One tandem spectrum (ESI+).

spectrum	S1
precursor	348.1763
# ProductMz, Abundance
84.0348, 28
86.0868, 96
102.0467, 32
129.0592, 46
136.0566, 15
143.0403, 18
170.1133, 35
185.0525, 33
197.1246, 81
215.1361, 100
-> Ion formula probably C14H26N3O7+. This spectrum alone may not be enough to confirm it. Retention 1.1 min.

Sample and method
Organism: Kyphosus hawaiiensis
Acquired on: maXis
Preparation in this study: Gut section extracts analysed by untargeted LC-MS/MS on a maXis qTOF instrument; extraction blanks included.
Material: gut (foregut or midgut)
Setting: farmed
Treatment: Sargassum diet
Data set: Kyphosid gut samples from Kona monodiet trials Feb 2020
Repository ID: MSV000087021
